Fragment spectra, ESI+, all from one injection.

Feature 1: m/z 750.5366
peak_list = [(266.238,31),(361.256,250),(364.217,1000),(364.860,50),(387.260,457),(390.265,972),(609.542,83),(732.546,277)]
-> The ion is C43H77NO7P+. A better scan would help confirm this. Retention 2593 s.

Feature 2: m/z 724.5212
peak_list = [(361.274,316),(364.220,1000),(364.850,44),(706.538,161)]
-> Best ion formula, uncertain: C41H75NO7P+. A better scan would help confirm this. Retention 2660 s.

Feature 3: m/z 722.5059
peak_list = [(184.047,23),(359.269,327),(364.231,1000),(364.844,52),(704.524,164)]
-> Best ion formula, uncertain: C41H73NO7P+. Retention 2383 s.

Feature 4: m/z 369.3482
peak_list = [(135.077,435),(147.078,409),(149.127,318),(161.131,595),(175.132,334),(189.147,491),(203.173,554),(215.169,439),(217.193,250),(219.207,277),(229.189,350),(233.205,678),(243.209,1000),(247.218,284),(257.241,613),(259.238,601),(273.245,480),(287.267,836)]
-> Best ion formula, uncertain: C27H45+. Some main peaks are unassigned, so the spectrum may be mixed. Retention 2402 s.

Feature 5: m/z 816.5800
peak_list = [(184.028,1000),(506.344,33),(550.353,166),(631.593,104),(675.638,70),(756.547,85),(757.543,74,"C44H79NaO6P+ (loss of C2H5NO)"),(773.620,24)]
-> A weak lead: PC O-38:5, C46H84NO7P, [M+Na]+. Another ion of the same compound would help confirm this. Retention 2440 s.

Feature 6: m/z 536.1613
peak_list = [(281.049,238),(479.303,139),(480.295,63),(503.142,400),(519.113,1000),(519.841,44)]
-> Likely siloxane background ion. A better scan would help confirm this. Retention 2527 s.

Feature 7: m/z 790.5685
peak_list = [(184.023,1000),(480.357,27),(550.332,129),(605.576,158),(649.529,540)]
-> Best ion formula, uncertain: C46H81NO7P+. A better scan would help confirm this. Retention 2390 s.

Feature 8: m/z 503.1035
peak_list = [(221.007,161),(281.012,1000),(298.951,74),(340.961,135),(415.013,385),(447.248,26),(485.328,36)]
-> Likely siloxane background ion. A better scan would help confirm this. Retention 2488 s.

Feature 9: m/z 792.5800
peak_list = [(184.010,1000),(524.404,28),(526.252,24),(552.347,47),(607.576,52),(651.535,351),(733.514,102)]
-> Best ion formula, uncertain: C46H83NO7P+. A better scan would help confirm this. Some main peaks are unassigned, so the spectrum may be mixed. Retention 2594 s.

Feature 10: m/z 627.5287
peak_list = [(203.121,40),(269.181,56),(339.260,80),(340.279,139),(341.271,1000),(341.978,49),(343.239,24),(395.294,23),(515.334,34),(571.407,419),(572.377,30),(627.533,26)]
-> The ion is C41H71O4+. A better scan would help confirm this. Retention 2388 s.

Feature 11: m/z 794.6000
peak_list = [(184.001,1000),(184.986,225,"C6H4NO4P+•"),(185.994,60,"C6H5NO4P+"),(611.519,38),(651.530,46),(652.560,81),(653.551,747),(735.485,163)]
-> C46H85NO7P+; most likely C46H84NO7P as [M+H]+. No structure assigned. A better scan would help confirm this. Retention 2429 s.

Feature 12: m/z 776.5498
peak_list = [(198.022,23),(387.285,405,"C25H39O3+"),(390.253,1000),(391.253,28),(635.548,81,"C40H76O3P+ (loss of C5H3NO4)"),(758.554,127)]
-> Best ion formula, uncertain: C45H79NO7P+. A better scan would help confirm this. Retention 2597 s.

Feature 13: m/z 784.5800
peak_list = [(184.037,1000,"C11H6NO2+"),(185.022,29),(599.536,32),(600.533,157,"C39H70NO3+ (loss of C5H13O5P)"),(601.558,124),(723.581,77),(724.536,938,"C42H77O7P+•"),(725.526,785),(726.277,38)]
-> C44H83NO8P+; most likely C44H82NO8P as [M+H]+. No structure assigned. A better scan would help confirm this. Retention 2578 s.

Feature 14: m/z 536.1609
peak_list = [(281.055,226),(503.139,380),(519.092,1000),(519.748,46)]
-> Likely siloxane background ion. A better scan would help confirm this. Retention 2462 s.

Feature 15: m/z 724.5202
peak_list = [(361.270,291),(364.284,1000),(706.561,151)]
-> Best ion formula, uncertain: C41H75NO7P+. A better scan would help confirm this. Retention 2599 s.

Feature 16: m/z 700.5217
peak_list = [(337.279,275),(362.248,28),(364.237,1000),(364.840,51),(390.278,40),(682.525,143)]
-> The ion is C39H75NO7P+. A better scan would help confirm this. Retention 2619 s.

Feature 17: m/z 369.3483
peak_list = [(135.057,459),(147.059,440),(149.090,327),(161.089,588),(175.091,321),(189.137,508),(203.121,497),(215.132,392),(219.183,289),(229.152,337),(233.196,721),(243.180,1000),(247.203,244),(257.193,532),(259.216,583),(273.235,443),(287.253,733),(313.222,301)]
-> The ion is C27H45+. A better scan would help confirm this. Some main peaks are unassigned, so the spectrum may be mixed. Retention 2475 s.

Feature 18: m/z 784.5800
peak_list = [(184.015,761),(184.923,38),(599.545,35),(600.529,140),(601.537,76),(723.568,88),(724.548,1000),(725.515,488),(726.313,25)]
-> Best ion formula, uncertain: C44H83NO8P+. A better scan would help confirm this. Retention 2641 s.

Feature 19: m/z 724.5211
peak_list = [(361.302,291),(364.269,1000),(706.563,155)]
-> The ion is C41H75NO7P+. A better scan would help confirm this. Retention 2538 s.

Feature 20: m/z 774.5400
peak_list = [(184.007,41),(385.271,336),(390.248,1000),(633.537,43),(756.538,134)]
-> Best ion formula, uncertain: C45H77NO7P+. A better scan would help confirm this. Retention 2495 s.

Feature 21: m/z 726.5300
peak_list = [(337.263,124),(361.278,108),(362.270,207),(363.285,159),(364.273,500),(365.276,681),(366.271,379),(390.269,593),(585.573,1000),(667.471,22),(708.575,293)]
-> Best ion formula, uncertain: C41H75NO7P+. The selected precursor is its M+2 isotope peak. Retention 2625 s.

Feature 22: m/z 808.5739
peak_list = [(184.019,217),(625.541,184),(749.539,1000,"C42H79NaO7P+ (loss of C2H5NO)"),(750.476,22)]
-> Best ion formula, uncertain: C44H84NNaO8P+. A better scan would help confirm this. Retention 2612 s.

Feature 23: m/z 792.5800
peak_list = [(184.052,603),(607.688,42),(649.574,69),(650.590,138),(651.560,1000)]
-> Best ion formula, uncertain: C46H83NO7P+. A better scan would help confirm this. Retention 2337 s.

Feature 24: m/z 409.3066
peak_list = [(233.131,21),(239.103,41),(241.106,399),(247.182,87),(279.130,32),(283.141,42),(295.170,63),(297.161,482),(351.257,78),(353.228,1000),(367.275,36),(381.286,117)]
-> Best ion formula, uncertain: C28H41O2+. A better scan would help confirm this. Some main peaks are unassigned, so the spectrum may be mixed. Retention 2444 s.

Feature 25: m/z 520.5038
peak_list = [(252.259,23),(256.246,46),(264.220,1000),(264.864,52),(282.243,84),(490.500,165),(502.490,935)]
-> The ion is C34H66NO2+. A better scan would help confirm this. Retention 2646 s.

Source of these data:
Source: Homo sapiens
Instrument: LTQ Orbitrap Velos
Study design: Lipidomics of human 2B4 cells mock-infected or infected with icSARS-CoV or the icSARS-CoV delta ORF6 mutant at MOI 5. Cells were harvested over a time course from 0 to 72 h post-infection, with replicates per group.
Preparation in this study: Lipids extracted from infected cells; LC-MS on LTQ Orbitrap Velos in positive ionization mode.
Time: 36 h post-infection
Material: cells
Treatment: mock infection
Strain: 2B4
Dose: MOI 5
Method: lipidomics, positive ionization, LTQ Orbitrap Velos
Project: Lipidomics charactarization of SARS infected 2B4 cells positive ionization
